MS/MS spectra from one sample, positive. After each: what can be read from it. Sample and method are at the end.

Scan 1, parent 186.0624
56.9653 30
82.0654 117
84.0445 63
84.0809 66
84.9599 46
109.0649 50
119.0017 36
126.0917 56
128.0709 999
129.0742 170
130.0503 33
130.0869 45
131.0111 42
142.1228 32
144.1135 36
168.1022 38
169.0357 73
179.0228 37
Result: Composition C5H8N5O3+; not identified further. Another ion of the same compound would help confirm this. Much of the strong signal is not assigned to this ion. Observed at 0.3 min.

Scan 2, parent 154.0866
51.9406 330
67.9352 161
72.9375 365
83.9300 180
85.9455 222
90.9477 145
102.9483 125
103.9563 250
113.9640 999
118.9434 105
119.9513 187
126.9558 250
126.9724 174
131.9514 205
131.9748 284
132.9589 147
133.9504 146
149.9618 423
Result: Tentative composition C8H12NO2+. Another ion of the same compound would help confirm this. Much of the strong signal is not assigned to this ion. Observed at 9.2 min.

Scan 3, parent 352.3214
55.0548 122 C4H7+
57.0704 204 C4H9+
67.0546 414 C5H7+
69.0702 266 C5H9+
71.0860 156 C5H11+
80.9481 367
81.0701 951 C6H9+
83.0858 203 C6H11+
90.9768 331
95.0857 999 C7H11+
97.1013 187 C7H13+
109.1014 587 C8H13+
123.1172 337 C9H15+
137.1330 182 C10H17+
317.2841 148 C22H37O+
335.2950 894 C22H39O2+
336.2974 191
352.3210 187 C22H42NO2+ precursor
Result: A weak lead: FA 22:3, C22H38O2, [M+NH4]+. Observed at 6.4 min.

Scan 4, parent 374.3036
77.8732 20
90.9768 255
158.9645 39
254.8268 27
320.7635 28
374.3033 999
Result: Composition C22H41NNaO2+; not identified further. Another ion of the same compound would help confirm this. Observed at 6.4 min.
